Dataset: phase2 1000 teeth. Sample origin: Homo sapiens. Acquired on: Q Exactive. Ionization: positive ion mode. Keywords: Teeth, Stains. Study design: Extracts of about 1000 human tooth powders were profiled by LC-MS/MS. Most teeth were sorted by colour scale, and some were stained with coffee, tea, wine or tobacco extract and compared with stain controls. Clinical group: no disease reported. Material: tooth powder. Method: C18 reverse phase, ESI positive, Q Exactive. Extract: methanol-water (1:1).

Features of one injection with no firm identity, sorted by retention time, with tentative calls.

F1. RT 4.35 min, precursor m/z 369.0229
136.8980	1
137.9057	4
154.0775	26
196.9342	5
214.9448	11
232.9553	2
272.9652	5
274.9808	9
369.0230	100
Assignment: Reads as inorganic or metal-containing ion.

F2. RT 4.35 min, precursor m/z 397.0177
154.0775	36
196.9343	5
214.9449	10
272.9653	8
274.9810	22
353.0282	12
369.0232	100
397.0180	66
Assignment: Precursor loses CO to 369.0232, CO2 to 353.0282. Tentative formulas, best first: C19H14BrN2O3+ 0.33. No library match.

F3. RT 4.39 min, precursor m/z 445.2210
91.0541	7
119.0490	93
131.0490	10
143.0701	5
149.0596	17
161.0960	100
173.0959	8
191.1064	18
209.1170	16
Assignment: Ion C25H33O7+, likely [M+H]+ of C25H32O7; structure open. Likely class: Benzene and substituted derivatives.
Candidates for C25H32O7 [M+H]+, with the chance of each: 11% C=C(C)C(=O)OCC(O)COc1ccc(C(C)(C)c2ccc(OCC(O)CO)cc2)cc1 (in silico) | 7% CC(C)(c1ccc(OCC(O)COCOCC2CO2)cc1)c1ccc(OCC2CO2)cc1 | 3% C=CC(=O)OCC(O)COc1ccc(C(C)(C)c2ccc(OCC(O)COC)cc2)cc1 | 79% something else
Peak assignments: 209.1170 C12H17O3+ | 191.1064 C12H15O2+ | 173.0959 C12H13O+ | 161.0960 C11H13O+ | 149.0596 C9H9O2+ | 143.0701 C7H11O3+ | 131.0490 C9H7O+ | 119.0490 C8H7O+ | 91.0541 C7H7+

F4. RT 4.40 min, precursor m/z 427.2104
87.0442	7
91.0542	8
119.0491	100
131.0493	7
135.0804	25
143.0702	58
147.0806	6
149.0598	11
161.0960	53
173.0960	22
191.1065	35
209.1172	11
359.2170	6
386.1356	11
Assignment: Ion C25H31O6+, likely [M+H]+ of C25H30O6; structure open.
Peak assignments: 209.1172 C12H17O3+ | 191.1065 C12H15O2+ | 173.0960 C12H13O+ | 161.0960 C11H13O+ | 149.0598 C9H9O2+ | 147.0806 C10H11O+ | 143.0702 C7H11O3+ | 135.0804 C9H11O+ | 131.0493 C9H7O+ | 119.0491 C8H7O+ | 91.0542 C7H7+ | 87.0442 C4H7O2+

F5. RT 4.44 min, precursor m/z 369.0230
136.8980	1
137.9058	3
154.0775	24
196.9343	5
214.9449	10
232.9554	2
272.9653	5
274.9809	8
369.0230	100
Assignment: Reads as inorganic or metal-containing ion.

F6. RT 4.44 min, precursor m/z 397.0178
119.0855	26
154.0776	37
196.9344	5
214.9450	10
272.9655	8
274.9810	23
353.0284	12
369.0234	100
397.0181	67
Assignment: Precursor loses CO to 369.0234, CO2 to 353.0284. Fragments with one fitting formula: 119.0855 C9H11+. Tentative formulas, best first: C19H14BrN2O3+ 0.32. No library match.

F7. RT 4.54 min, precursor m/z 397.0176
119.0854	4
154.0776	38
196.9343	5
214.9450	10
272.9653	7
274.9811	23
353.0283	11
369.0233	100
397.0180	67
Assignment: Precursor loses CO to 369.0233, CO2 to 353.0283. Tentative formulas, best first: C19H14BrN2O3+ 0.31. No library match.

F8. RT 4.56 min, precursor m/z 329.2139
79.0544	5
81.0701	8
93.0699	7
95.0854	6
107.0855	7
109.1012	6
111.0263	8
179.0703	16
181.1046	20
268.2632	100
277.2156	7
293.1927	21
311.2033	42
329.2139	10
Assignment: Tentative composition C18H33O3S+. A better scan would help confirm this.

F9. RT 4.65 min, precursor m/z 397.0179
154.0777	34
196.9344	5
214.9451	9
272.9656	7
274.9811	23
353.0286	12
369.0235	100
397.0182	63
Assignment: Precursor loses CO to 369.0235, CO2 to 353.0286. Tentative formulas, best first: C19H14BrN2O3+ 0.31. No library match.

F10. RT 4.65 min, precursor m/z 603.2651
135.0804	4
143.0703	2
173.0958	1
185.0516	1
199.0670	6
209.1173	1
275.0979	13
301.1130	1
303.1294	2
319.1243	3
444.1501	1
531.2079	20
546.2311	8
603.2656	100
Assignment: Tentative composition C28H43O14+. This ion alone may not settle the call.
Peak assignments: 603.2656 precursor | 546.2311 C25H38O13+• | 531.2079 C24H35O13+ | 319.1243 C10H23O11+ | 303.1294 C10H23O10+ | 301.1130 C10H21O10+ | 275.0979 C8H19O10+ | 209.1173 C12H17O3+ | 173.0958 C12H13O+ | 143.0703 C7H11O3+ | 135.0804 C9H11O+

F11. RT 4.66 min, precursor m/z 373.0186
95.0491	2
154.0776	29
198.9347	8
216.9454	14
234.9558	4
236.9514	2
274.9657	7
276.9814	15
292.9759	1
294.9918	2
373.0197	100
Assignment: Reads as inorganic or metal-containing ion.

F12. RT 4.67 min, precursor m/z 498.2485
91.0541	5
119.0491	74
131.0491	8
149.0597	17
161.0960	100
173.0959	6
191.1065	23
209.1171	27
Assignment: Ion C28H36NO7+, likely [M+NH4]+ of C28H32O7; structure open. Likely class: Benzene and substituted derivatives. A better scan would help confirm this.
Candidates for C28H32O7 [M+NH4]+, with the chance of each: 17% CC(C)(c1ccc(OCC(O)CO)cc1)c1ccc(OCC(O)COC(=O)c2ccccc2)cc1 (in silico) | 83% something else
Peak assignments: 209.1171 C12H17O3+ | 191.1065 C12H15O2+ | 173.0959 C12H13O+ | 161.0960 C11H13O+ | 149.0597 C9H9O2+ | 131.0491 C9H7O+ | 119.0491 C8H7O+ | 91.0541 C7H7+

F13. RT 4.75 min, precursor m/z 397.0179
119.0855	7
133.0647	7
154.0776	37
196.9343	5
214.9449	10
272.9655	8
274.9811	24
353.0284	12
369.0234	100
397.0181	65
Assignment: Precursor loses CO to 369.0234, CO2 to 353.0284. Fragments with one fitting formula: 119.0855 C9H11+. Tentative formulas, best first: C19H14BrN2O3+ 0.32. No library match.

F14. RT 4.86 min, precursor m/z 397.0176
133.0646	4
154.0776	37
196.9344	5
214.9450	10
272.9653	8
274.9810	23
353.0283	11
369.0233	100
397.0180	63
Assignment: Precursor loses CO to 369.0233, CO2 to 353.0283. Tentative formulas, best first: C19H14BrN2O3+ 0.32. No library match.

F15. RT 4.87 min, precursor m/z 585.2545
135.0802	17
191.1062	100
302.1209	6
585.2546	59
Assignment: Tentative formulas, best first: C28H41O13+ 0.57. The first would be C28H40O13 as [M+H]+. Assuming C28H41O13+: assigned ions: 191.1062 C12H15O2+, 135.0802 C9H11O+. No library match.

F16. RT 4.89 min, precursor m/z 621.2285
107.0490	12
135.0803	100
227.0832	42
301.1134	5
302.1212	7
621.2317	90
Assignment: Fragments with one fitting formula: 135.0803 C9H11O+, 107.0490 C7H7O+. Tentative formulas, best first: C32H38NaO11+ 0.27. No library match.

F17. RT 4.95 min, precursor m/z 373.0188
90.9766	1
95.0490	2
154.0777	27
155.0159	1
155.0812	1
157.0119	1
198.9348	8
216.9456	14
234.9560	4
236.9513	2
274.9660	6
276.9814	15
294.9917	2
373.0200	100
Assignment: Reads as inorganic or metal-containing ion.

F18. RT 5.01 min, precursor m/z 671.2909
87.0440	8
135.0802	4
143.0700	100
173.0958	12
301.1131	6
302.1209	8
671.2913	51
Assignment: Tentative formulas, best first: C32H47O15+ 0.81. The first would be C32H46O15 as [M+H]+. Assuming C32H47O15+: fragment formulas: 301.1131 C10H21O10+, 173.0958 C12H13O+, 143.0700 C7H11O3+, 135.0802 C9H11O+, 87.0440 C4H7O2+. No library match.

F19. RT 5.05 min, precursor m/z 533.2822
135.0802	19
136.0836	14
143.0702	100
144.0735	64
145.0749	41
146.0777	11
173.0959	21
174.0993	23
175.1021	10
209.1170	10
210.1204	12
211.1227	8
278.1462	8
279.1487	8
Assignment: Fragments with one fitting formula: 143.0702 C7H11O3+, 135.0802 C9H11O+. No confident formula. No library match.

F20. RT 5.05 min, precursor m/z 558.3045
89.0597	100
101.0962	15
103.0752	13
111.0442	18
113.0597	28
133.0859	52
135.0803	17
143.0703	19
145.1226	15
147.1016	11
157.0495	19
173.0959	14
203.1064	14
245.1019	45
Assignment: Ion C31H44NO8+, likely [M+NH4]+ of C31H40O8; structure open. Likely class: Benzene and substituted derivatives. A better scan would help confirm this.
Candidates for C31H40O8 [M+NH4]+, with the chance of each: 8% C=C(C)C(=O)OCC(O)COc1c(C)cc(Cc2cc(C)c(OCC(O)COC(=O)C(=C)C)c(C)c2)cc1C | 3% C=C(C)C(=O)OCC(O)COc1c(C)cc(C)cc1Cc1cc(C)cc(C)c1OCC(O)COC(=O)C(=C)C | 89% something else
Peak assignments: 245.1019 C11H17O6+ | 203.1064 C13H15O2+ | 173.0959 C12H13O+ | 157.0495 C7H9O4+ | 147.1016 C7H15O3+ | 145.1226 C8H17O2+ | 143.0703 C7H11O3+ | 135.0803 C9H11O+ | 113.0597 C6H9O2+ | 111.0442 C6H7O2+ | 103.0752 C5H11O2+ | 101.0962 C6H13O+

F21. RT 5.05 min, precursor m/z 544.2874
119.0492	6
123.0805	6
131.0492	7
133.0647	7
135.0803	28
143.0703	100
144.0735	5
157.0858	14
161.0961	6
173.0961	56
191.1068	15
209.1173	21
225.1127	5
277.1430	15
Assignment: Ion C30H42NO8+, likely [M+NH4]+ of C30H38O8; structure open. Likely class: Benzene and substituted derivatives. A better scan would help confirm this.
Candidates for C30H38O8 [M+NH4]+, with the chance of each: 10% C=C(C)C(=O)OCC(O)COc1ccc(C(C)(C)c2ccc(OCC(O)COC(=O)C(=C)CC)cc2)cc1 (in silico) | 90% something else
Peak assignments: 277.1430 C16H21O4+ | 225.1127 C12H17O4+ | 209.1173 C12H17O3+ | 191.1068 C12H15O2+ | 173.0961 C12H13O+ | 161.0961 C11H13O+ | 157.0858 C8H13O3+ | 143.0703 C7H11O3+ | 135.0803 C9H11O+ | 133.0647 C9H9O+ | 131.0492 C9H7O+ | 123.0805 C8H11O+ | 119.0492 C8H7O+

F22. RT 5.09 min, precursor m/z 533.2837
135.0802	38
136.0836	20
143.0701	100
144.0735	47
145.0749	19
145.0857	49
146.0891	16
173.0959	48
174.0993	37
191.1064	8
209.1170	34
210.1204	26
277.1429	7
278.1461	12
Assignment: Fragments with one fitting formula: 145.0857 C7H13O3+, 143.0701 C7H11O3+, 135.0802 C9H11O+. No confident formula. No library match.

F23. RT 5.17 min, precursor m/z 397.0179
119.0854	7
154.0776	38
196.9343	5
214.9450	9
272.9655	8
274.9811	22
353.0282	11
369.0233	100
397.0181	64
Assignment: Precursor loses CO to 369.0233, CO2 to 353.0282. Fragments with one fitting formula: 119.0854 C9H11+. Tentative formulas, best first: C19H14BrN2O3+ 0.33. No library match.

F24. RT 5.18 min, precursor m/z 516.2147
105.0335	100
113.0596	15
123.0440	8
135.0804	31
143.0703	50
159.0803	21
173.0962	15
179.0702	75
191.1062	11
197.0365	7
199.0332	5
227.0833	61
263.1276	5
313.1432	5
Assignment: Fragments with one fitting formula: 143.0703 C7H11O3+, 135.0804 C9H11O+, 123.0440 C7H7O2+, 113.0596 C6H9O2+. No confident formula. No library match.

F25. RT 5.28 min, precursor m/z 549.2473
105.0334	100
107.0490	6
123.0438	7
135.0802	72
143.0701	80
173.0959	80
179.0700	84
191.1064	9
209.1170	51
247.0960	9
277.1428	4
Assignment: Tentative composition C30H38NaO8+. This ion alone may not settle the call.
Peak assignments: 277.1428 C16H21O4+ | 247.0960 C14H15O4+ | 209.1170 C12H17O3+ | 191.1064 C12H15O2+ | 179.0700 C10H11O3+ | 173.0959 C12H13O+ | 143.0701 C7H11O3+ | 135.0802 C9H11O+ | 123.0438 C7H7O2+ | 107.0490 C7H7O+ | 105.0334 C7H5O+

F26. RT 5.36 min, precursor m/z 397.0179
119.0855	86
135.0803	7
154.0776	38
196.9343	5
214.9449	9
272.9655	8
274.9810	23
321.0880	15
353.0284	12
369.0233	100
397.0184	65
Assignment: Precursor loses CO to 369.0233, CO2 to 353.0284. Fragments with one fitting formula: 135.0803 C9H11O+, 119.0855 C9H11+. Tentative formulas, best first: C19H14BrN2O3+ 0.28. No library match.

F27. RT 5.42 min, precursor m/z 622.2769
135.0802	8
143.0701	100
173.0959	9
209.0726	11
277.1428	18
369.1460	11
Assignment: Ion C32H45ClNO9+, likely [M+NH4]+ of C32H41ClO9; structure open. Likely class: Benzene and substituted derivatives.
Candidates for C32H41ClO9 [M+NH4]+, with the chance of each: 12% C=C(C)C(=O)OCC(O)COc1ccc(C(C)(C)c2ccc(OCC(CCl)OCC(O)COC(=O)C(=C)C)cc2)cc1 (in silico) | 88% something else
Peak assignments: 369.1460 C19H26ClO5+ | 277.1428 C16H21O4+ | 209.0726 C12H14ClO+ | 173.0959 C12H13O+ | 143.0701 C7H11O3+ | 135.0802 C9H11O+

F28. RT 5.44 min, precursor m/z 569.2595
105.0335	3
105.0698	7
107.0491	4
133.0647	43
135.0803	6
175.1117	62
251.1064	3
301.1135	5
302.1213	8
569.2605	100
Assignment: Tentatively CC1(C)CCc2ccc(CN3CCC(CC4CC4)(C(=O)NCc4cc(C(F)(F)F)cc(C(F)(F)F)c4)C3)cc2O1 or a related isomer (C30H34F6N2O2, [M+H]+).
Peak assignments: 569.2605 precursor | 251.1064 C17H15O2+ | 175.1117 C12H15O+ | 135.0803 C9H11O+ | 133.0647 C9H9O+ | 107.0491 C7H7O+ | 105.0698 C8H9+ | 105.0335 C7H5O+

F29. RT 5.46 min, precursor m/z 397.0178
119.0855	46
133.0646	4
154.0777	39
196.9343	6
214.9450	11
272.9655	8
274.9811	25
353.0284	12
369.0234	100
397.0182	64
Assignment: Precursor loses CO to 369.0234, CO2 to 353.0284. Fragments with one fitting formula: 119.0855 C9H11+. Tentative formulas, best first: C19H14BrN2O3+ 0.33. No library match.
